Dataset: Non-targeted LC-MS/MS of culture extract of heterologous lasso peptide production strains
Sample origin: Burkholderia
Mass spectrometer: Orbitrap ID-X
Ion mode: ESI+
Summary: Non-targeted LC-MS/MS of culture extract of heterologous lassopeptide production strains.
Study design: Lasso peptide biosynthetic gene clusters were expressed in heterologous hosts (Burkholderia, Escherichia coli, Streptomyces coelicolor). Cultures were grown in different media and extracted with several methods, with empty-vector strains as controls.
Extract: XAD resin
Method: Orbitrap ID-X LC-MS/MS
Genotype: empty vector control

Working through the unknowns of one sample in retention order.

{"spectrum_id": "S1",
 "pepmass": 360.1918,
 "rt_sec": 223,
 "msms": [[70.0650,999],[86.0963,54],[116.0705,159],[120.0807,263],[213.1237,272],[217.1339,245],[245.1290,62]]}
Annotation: [M+H]+ of C19H25N3O4; probably Phe-Pro-Pro, NC(Cc1ccccc1)C(=O)N1CCCC1C(=O)N1CCCC1C(=O)O or a near isomer. Class: Polypeptides. (p = 0.73).
Peak assignments: 245.1290 = C14H17N2O2+ loss of C5H9NO2; 217.1339 = C13H17N2O+ loss of C6H9NO3; 213.1237 = C10H17N2O3+ loss of C9H9NO; 120.0807 = C8H10N+; 116.0705 = C5H10NO2+; 86.0963 = C5H12N+; 70.0650 = C4H8N+
Structure candidates for C19H25N3O4 [M+H]+, most likely first: 73% Phe-Pro-Pro, NC(Cc1ccccc1)C(=O)N1CCCC1C(=O)N1CCCC1C(=O)O; 27% other

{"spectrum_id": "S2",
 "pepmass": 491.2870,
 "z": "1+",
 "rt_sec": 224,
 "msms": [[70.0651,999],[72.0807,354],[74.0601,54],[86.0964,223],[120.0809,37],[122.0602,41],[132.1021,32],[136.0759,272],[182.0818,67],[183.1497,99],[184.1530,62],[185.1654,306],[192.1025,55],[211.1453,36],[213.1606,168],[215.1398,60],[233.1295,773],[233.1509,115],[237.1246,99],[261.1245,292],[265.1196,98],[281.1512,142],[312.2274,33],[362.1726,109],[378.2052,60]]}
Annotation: Ion C25H39N4O6+, likely [M+H]+ of C25H38N4O6; structure open. (p = 0.78).
Peak assignments: 233.1295 = C13H17N2O2+; 215.1398 = C10H19N2O3+; 213.1606 = C11H21N2O2+; 192.1025 = C11H14NO2+; 185.1654 = C10H21N2O+; 183.1497 = C10H19N2O+; 182.0818 = C9H12NO3+; 136.0759 = C8H10NO+; 122.0602 = C7H8NO+; 86.0964 = C5H12N+; 74.0601 = C3H8NO+; 72.0807 = C4H10N+; 70.0651 = C4H8N+

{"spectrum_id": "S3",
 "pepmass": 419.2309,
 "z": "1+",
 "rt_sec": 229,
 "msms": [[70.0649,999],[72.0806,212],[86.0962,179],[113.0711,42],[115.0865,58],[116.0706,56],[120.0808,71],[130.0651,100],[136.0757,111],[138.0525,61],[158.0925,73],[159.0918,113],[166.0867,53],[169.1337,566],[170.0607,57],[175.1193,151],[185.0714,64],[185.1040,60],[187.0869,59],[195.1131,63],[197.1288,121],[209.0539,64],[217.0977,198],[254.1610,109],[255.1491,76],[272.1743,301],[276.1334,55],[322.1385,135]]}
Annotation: Ion C21H31N4O5+, likely [M+H]+ of C21H30N4O5; structure open. A better scan would help confirm this. (p = 0.78).
Peak assignments: 255.1491 = C16H19N2O+ loss of C5H12N2O4; 217.0977 = C12H13N2O2+; 197.1288 = C10H17N2O2+; 195.1131 = C10H15N2O2+; 187.0869 = C11H11N2O+; 185.1040 = C7H13N4O2+; 185.0714 = C11H9N2O+; 175.1193 = C6H15N4O2+; 170.0607 = C11H8NO+; 169.1337 = C9H17N2O+; 166.0867 = C9H12NO2+; 159.0918 = C10H11N2+; 158.0925 = C6H12N3O2+; 136.0757 = C8H10NO+; 130.0651 = C9H8N+; 120.0808 = C8H10N+; 116.0706 = C5H10NO2+; 115.0865 = C5H11N2O+; 113.0711 = C5H9N2O+; 86.0962 = C5H12N+; 72.0806 = C4H10N+; 70.0649 = C4H8N+

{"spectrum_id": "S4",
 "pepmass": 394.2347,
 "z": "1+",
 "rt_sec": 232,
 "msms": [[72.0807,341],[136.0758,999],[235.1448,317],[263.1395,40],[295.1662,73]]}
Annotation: [M+H]+ of C20H31N3O5; a weak lead is Tyr-Val-Leu, CC(C)CC(NC(=O)C(NC(=O)C(N)Cc1ccc(O)cc1)C(C)C)C(=O)O or something close to it. (p = 0.52).
Peak assignments: 295.1662 = C15H23N2O4+ loss of C5H9NO; 263.1395 = C14H19N2O3+ loss of C6H13NO2; 235.1448 = C13H19N2O2+ loss of C7H13NO3; 136.0758 = C8H10NO+; 72.0807 = C4H10N+
Structure candidates for C20H31N3O5 [M+H]+, most likely first: 25% Tyr-Val-Leu, CC(C)CC(NC(=O)C(NC(=O)C(N)Cc1ccc(O)cc1)C(C)C)C(=O)O; 7% Tyr-Val-Ile, CCC(C)C(NC(=O)C(NC(=O)C(N)Cc1ccc(O)cc1)C(C)C)C(=O)O; 68% other

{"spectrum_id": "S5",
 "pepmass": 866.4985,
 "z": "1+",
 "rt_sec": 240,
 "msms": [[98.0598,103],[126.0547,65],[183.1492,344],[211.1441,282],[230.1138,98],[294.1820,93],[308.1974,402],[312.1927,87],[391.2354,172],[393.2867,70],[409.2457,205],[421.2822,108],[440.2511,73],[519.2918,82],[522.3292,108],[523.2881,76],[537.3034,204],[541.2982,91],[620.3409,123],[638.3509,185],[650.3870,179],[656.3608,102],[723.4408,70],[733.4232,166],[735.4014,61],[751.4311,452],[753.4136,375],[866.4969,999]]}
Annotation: Composition C40H68N9O12+; not identified further. Class: Polypeptides. (p = 0.95).
Peak assignments: 866.4969 = C40H68N9O12+ precursor; 753.4136 = C34H57N8O11+ loss of C6H11NO; 735.4014 = C34H55N8O10+ loss of C6H13NO2; 733.4232 = C35H57N8O9+ loss of C5H11NO3; 656.3608 = C29H50N7O10+; 638.3509 = C29H48N7O9+; 393.2867 = C21H37N4O3+; 308.1974 = C16H26N3O3+; 294.1820 = C15H24N3O3+; 230.1138 = C9H16N3O4+; 211.1441 = C11H19N2O2+; 183.1492 = C10H19N2O+; 126.0547 = C6H8NO2+; 98.0598 = C5H8NO+

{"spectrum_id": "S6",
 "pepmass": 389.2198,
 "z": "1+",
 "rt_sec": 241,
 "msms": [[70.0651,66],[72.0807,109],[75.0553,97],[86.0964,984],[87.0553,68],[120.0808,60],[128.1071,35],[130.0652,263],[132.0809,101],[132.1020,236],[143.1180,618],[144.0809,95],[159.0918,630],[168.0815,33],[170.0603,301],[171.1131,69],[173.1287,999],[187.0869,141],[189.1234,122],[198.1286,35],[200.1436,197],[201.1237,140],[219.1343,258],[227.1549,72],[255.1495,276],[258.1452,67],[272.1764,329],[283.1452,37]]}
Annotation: [M+H]+ of C20H28N4O4; a weak lead is CCC(C)C(NC(=O)C(N)Cc1c[nH]c2ccccc12)C(=O)NC(C)C(=O)O or something close to it. (p = 0.51).
Peak assignments: 272.1764 = C16H22N3O+ loss of C4H7NO3; 258.1452 = C11H20N3O4+ loss of C9H9N; 255.1495 = C16H19N2O+ loss of C4H10N2O3; 227.1549 = C15H19N2+ loss of C5H10N2O4; 219.1343 = C9H19N2O4+ loss of C11H10N2; 201.1237 = C9H17N2O3+ loss of C11H12N2O; 200.1436 = C14H18N+ loss of C6H11N3O4; 189.1234 = C8H17N2O3+; 187.0869 = C11H11N2O+; 173.1287 = C8H17N2O2+; 171.1131 = C8H15N2O2+; 170.0603 = C11H8NO+; 159.0918 = C10H11N2+; 144.0809 = C10H10N+; 143.1180 = C7H15N2O+; 132.1020 = C6H14NO2+; 132.0809 = C9H10N+; 130.0652 = C9H8N+; 120.0808 = C8H10N+; 87.0553 = C3H7N2O+; 86.0964 = C5H12N+; 75.0553 = C2H7N2O+; 72.0807 = C4H10N+; 70.0651 = C4H8N+

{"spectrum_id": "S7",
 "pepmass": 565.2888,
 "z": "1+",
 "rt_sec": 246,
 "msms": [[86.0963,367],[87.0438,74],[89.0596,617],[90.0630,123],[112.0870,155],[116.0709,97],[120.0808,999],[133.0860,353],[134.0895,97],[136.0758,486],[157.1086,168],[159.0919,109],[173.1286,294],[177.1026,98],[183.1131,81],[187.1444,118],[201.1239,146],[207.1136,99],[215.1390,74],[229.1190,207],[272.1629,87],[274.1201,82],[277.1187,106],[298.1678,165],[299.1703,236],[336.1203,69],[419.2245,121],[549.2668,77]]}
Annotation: Ion formula probably C28H37N8O5+. A better scan would help confirm this. (p = 0.86).
Peak assignments: 336.1203 = C16H14N7O2+; 299.1703 = C11H21N7O3+•; 298.1678 = C18H22N2O2+•; 277.1187 = C14H17N2O4+; 272.1629 = C13H18N7+; 215.1390 = C10H19N2O3+; 207.1136 = C11H15N2O2+; 201.1239 = C9H17N2O3+; 187.1444 = C9H19N2O2+; 183.1131 = C9H15N2O2+; 177.1026 = C10H13N2O+; 173.1286 = C8H17N2O2+; 159.0919 = C10H11N2+; 157.1086 = C6H13N4O+; 136.0758 = C8H10NO+; 120.0808 = C8H10N+; 116.0709 = C5H10NO2+; 112.0870 = C5H10N3+; 87.0438 = C4H7O2+; 86.0963 = C5H12N+

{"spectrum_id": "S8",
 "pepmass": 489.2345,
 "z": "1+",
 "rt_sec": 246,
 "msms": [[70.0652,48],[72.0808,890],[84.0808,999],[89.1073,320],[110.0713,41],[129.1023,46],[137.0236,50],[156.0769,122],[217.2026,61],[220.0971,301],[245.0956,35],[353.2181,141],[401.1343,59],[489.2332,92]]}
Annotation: Likely Cepaciachelin, NCCCCNC(=O)C(CCCCNC(=O)c1cccc(O)c1O)NC(=O)c1cccc(O)c1O (C24H32N4O7, [M+H]+). Class: Benzene and substituted derivatives. (p = 0.73).
Peak assignments: 489.2332 = C24H33N4O7+ precursor; 401.1343 = C20H21N2O7+ from *C(=O)C(CCCCNC(=O)c1cccc(O)c1O)NC(=O)c1cccc(O)c1O; 353.2181 = C17H29N4O4+ loss of C7H4O3; 220.0971 = C12H14NO3+; 217.2026 = C10H25N4O+; 156.0769 = C6H10N3O2+; 137.0236 = C7H5O3+ from *C(=O)c1cccc(O)c1O; 129.1023 = C6H13N2O+; 110.0713 = C5H8N3+; 89.1073 = C4H13N2+ from *NCCCCN; 84.0808 = C5H10N+; 72.0808 = C4H10N+ from *CCCCN; 70.0652 = C4H8N+
Structure candidates for C24H32N4O7 [M+H]+, most likely first: 73% Cepaciachelin, NCCCCNC(=O)C(CCCCNC(=O)c1cccc(O)c1O)NC(=O)c1cccc(O)c1O; 27% other

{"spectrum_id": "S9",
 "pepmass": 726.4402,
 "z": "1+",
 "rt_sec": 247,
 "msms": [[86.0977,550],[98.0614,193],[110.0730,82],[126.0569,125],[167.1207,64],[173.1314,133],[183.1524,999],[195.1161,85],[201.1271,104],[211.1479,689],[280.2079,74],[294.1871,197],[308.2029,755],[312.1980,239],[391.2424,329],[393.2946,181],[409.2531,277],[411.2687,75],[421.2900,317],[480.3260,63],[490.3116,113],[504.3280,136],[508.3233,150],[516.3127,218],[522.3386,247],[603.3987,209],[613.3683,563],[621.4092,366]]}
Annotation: Ion formula probably C34H60N7O10+. (p = 0.53).
Peak assignments: 621.4092 = C29H57N4O10+ loss of C5H3N3; 490.3116 = C23H44N3O8+; 211.1479 = C16H19+; 201.1271 = C14H17O+; 195.1161 = C15H15+

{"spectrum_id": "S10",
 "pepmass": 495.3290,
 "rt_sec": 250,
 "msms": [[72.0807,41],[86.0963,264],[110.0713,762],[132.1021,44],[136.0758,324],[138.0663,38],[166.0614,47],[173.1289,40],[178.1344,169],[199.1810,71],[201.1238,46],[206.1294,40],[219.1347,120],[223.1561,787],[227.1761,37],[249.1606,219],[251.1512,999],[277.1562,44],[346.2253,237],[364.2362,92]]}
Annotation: Ion C24H43N6O5+, likely [M+H]+ of C24H42N6O5; structure open. (p = 0.83).
Peak assignments: 346.2253 = C20H30N2O3+•; 251.1512 = C12H19N4O2+; 249.1606 = C14H21N2O2+; 223.1561 = C11H19N4O+; 201.1238 = C9H17N2O3+; 199.1810 = C11H23N2O+; 178.1344 = C10H16N3+; 173.1289 = C8H17N2O2+; 166.0614 = C7H8N3O2+; 136.0758 = C8H10NO+; 132.1021 = C6H14NO2+; 110.0713 = C5H8N3+; 86.0963 = C5H12N+; 72.0807 = C4H10N+

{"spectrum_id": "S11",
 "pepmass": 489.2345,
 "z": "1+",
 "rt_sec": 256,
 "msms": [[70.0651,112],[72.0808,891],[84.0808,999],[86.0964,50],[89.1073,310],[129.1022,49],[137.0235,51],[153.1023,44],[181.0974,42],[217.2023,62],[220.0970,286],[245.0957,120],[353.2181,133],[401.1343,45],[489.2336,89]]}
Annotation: Likely Cepaciachelin, NCCCCNC(=O)C(CCCCNC(=O)c1cccc(O)c1O)NC(=O)c1cccc(O)c1O (C24H32N4O7, [M+H]+). Class: Benzene and substituted derivatives. (p = 0.72).
Peak assignments: 489.2336 = C24H33N4O7+ precursor; 401.1343 = C20H21N2O7+ from *C(=O)C(CCCCNC(=O)c1cccc(O)c1O)NC(=O)c1cccc(O)c1O; 353.2181 = C17H29N4O4+ loss of C7H4O3; 245.0957 = C18H13O+; 220.0970 = C12H14NO3+; 217.2023 = C10H25N4O+; 181.0974 = C9H13N2O2+; 153.1023 = C8H13N2O+; 137.0235 = C7H5O3+ from *C(=O)c1cccc(O)c1O; 129.1022 = C6H13N2O+; 89.1073 = C4H13N2+ from *NCCCCN; 86.0964 = C5H12N+; 84.0808 = C5H10N+; 72.0808 = C4H10N+ from *CCCCN; 70.0651 = C4H8N+
Structure candidates for C24H32N4O7 [M+H]+, most likely first: 72% Cepaciachelin, NCCCCNC(=O)C(CCCCNC(=O)c1cccc(O)c1O)NC(=O)c1cccc(O)c1O; 28% other

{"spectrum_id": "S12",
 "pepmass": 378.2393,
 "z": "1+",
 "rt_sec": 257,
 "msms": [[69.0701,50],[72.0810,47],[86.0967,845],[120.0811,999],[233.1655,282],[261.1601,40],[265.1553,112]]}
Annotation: [M+H]+ of C20H31N3O4; a weak lead is Ile-Phe-Val, CCC(C)C(N)C(=O)NC(Cc1ccccc1)C(=O)NC(C(=O)O)C(C)C or something close to it. (p = 0.56).
Peak assignments: 265.1553 = C14H21N2O3+ loss of C6H11NO; 261.1601 = C15H21N2O2+ loss of C5H11NO2; 233.1655 = C14H21N2O+ loss of C6H11NO3; 120.0811 = C8H10N+; 86.0967 = C5H12N+; 72.0810 = C4H10N+; 69.0701 = C5H9+
Structure candidates for C20H31N3O4 [M+H]+, most likely first: 56% Ile-Phe-Val, CCC(C)C(N)C(=O)NC(Cc1ccccc1)C(=O)NC(C(=O)O)C(C)C; 44% other

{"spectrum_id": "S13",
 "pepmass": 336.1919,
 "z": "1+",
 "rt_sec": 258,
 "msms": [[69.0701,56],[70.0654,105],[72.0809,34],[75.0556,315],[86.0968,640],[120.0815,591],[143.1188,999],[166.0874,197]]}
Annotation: [M+H]+ of C17H25N3O4; a weak lead is Gly-Leu-Phe, CC(C)CC(NC(=O)CN)C(=O)NC(Cc1ccccc1)C(=O)O or something close to it. (p = 0.52).
Peak assignments: 143.1188 = C7H15N2O+ loss of C10H11NO3; 120.0815 = C8H10N+; 86.0968 = C5H12N+; 75.0556 = C2H7N2O+; 70.0654 = C4H8N+; 69.0701 = C5H9+
Structure candidates for C17H25N3O4 [M+H]+, most likely first: 22% Gly-Ile-Phe, CCC(C)C(NC(=O)CN)C(=O)NC(Cc1ccccc1)C(=O)O; 19% Gly-Leu-Phe, CC(C)CC(NC(=O)CN)C(=O)NC(Cc1ccccc1)C(=O)O; 59% other

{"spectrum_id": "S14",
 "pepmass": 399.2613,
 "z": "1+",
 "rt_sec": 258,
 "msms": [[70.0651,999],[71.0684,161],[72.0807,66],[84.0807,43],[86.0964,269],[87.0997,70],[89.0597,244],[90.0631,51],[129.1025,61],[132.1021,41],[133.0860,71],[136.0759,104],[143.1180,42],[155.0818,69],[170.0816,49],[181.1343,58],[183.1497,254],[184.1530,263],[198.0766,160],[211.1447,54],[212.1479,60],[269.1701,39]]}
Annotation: Ion formula probably C19H35N4O5+. (p = 0.57).
Peak assignments: 211.1447 = C11H19N2O2+ loss of C8H16N2O3; 198.0766 = C9H12NO4+; 183.1497 = C10H19N2O+; 181.1343 = C10H17N2O+; 170.0816 = C8H12NO3+; 155.0818 = C7H11N2O2+; 143.1180 = C7H15N2O+; 136.0759 = C8H10NO+; 132.1021 = C6H14NO2+; 129.1025 = C6H13N2O+; 86.0964 = C5H12N+; 84.0807 = C5H10N+; 72.0807 = C4H10N+; 70.0651 = C4H8N+

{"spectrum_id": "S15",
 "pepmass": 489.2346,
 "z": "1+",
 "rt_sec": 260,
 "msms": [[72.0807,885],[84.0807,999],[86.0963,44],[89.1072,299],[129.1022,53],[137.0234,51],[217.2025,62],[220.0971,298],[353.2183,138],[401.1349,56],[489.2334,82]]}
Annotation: Likely Cepaciachelin, NCCCCNC(=O)C(CCCCNC(=O)c1cccc(O)c1O)NC(=O)c1cccc(O)c1O (C24H32N4O7, [M+H]+). Class: Benzene and substituted derivatives. (p = 0.73).
Peak assignments: 489.2334 = C24H33N4O7+ precursor; 401.1349 = C20H21N2O7+ from *C(=O)C(CCCCNC(=O)c1cccc(O)c1O)NC(=O)c1cccc(O)c1O; 353.2183 = C17H29N4O4+ loss of C7H4O3; 220.0971 = C12H14NO3+; 217.2025 = C10H25N4O+; 137.0234 = C7H5O3+ from *C(=O)c1cccc(O)c1O; 129.1022 = C6H13N2O+; 89.1072 = C4H13N2+ from *NCCCCN; 86.0963 = C5H12N+; 84.0807 = C5H10N+; 72.0807 = C4H10N+ from *CCCCN
Structure candidates for C24H32N4O7 [M+H]+, most likely first: 73% Cepaciachelin, NCCCCNC(=O)C(CCCCNC(=O)c1cccc(O)c1O)NC(=O)c1cccc(O)c1O; 27% other

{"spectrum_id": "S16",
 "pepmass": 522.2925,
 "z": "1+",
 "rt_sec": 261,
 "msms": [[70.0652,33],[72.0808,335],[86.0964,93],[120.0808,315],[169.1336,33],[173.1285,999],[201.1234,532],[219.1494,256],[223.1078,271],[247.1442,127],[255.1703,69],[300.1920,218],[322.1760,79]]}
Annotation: Ion formula probably C25H40N5O7+. (p = 0.51).
Peak assignments: 322.1760 = C16H24N3O4+; 300.1920 = C14H26N3O4+; 255.1703 = C13H23N2O3+; 247.1442 = C14H19N2O2+; 223.1078 = C11H15N2O3+; 219.1494 = C13H19N2O+; 201.1234 = C9H17N2O3+; 173.1285 = C8H17N2O2+; 120.0808 = C8H10N+; 86.0964 = C5H12N+; 72.0808 = C4H10N+

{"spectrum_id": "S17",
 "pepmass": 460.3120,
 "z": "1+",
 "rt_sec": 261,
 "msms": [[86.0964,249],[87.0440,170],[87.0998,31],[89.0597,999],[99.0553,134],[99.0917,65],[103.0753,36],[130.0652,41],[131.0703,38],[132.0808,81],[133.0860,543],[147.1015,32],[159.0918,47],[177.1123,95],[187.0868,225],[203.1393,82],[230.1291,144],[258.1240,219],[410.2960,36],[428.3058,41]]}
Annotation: Ion formula probably C20H46NO10+. (p = 0.72).
Peak assignments: 177.1123 = C8H17O4+; 89.0597 = C4H9O2+; 87.0440 = C4H7O2+

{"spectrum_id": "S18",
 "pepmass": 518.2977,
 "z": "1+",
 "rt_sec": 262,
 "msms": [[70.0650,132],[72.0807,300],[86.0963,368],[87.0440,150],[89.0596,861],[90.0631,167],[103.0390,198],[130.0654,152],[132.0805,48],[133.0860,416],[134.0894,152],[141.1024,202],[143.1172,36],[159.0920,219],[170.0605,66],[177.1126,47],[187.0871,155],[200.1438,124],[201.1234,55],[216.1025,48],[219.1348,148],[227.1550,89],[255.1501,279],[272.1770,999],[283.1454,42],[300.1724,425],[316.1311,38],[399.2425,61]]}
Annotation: Ion C26H40N5O6+, likely [M+H]+ of C26H39N5O6; structure open. Class: Polypeptides. A better scan would help confirm this. (p = 0.90).
Peak assignments: 300.1724 = C19H24O3+•; 272.1770 = C18H24O2+•; 255.1501 = C16H19N2O+; 227.1550 = C15H19N2+; 219.1348 = C9H19N2O4+; 216.1025 = C13H14NO2+; 201.1234 = C9H17N2O3+; 200.1438 = C14H18N+; 187.0871 = C11H11N2O+; 170.0605 = C11H8NO+; 159.0920 = C10H11N2+; 141.1024 = C7H13N2O+; 132.0805 = C9H10N+; 130.0654 = C9H8N+; 103.0390 = C4H7O3+; 87.0440 = C4H7O2+; 86.0963 = C5H12N+; 72.0807 = C4H10N+; 70.0650 = C4H8N+
Structure candidates for C26H39N5O6 [M+H]+, most likely first: 14% CC(C)C(N)C(=O)NC(C(=O)NCC(=O)N1CCCC1C(=O)NC(Cc1ccccc1)C(=O)O)C(C)C (in silico); 86% other

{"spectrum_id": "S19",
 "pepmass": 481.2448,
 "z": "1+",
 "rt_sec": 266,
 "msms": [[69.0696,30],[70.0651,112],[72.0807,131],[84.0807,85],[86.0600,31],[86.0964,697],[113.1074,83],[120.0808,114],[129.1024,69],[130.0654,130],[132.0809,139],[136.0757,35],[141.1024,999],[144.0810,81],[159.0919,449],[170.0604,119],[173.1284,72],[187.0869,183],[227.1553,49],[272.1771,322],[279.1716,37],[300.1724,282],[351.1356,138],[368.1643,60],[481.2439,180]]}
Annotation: [M+H]+ of C26H32N4O5; a weak lead is CCC(C)C(N)C(=O)NC(Cc1c[nH]c2ccccc12)C(=O)NC(Cc1ccc(O)cc1)C(=O)O or something close to it. Class: Polypeptides. (p = 0.52).
Peak assignments: 481.2439 = C26H33N4O5+ precursor; 368.1643 = C25H22NO2+ loss of CH11N3O3; 351.1356 = C23H17N3O+•; 300.1724 = C19H24O3+•; 272.1771 = C18H24O2+•; 227.1553 = C15H19N2+; 187.0869 = C11H11N2O+; 173.1284 = C8H17N2O2+; 170.0604 = C11H8NO+; 159.0919 = C10H11N2+; 144.0810 = C10H10N+; 141.1024 = C7H13N2O+; 132.0809 = C9H10N+; 130.0654 = C9H8N+; 129.1024 = C6H13N2O+; 120.0808 = C8H10N+; 113.1074 = C6H13N2+; 86.0964 = C5H12N+; 84.0807 = C5H10N+; 72.0807 = C4H10N+; 70.0651 = C4H8N+
Structure candidates for C26H32N4O5 [M+H]+, most likely first: 33% CCC(C)C(N)C(=O)NC(Cc1c[nH]c2ccccc12)C(=O)NC(Cc1ccc(O)cc1)C(=O)O; 11% CC(C)CC(N)C(=O)NC(Cc1c[nH]c2ccccc12)C(=O)NC(Cc1ccc(O)cc1)C(=O)O; 56% other
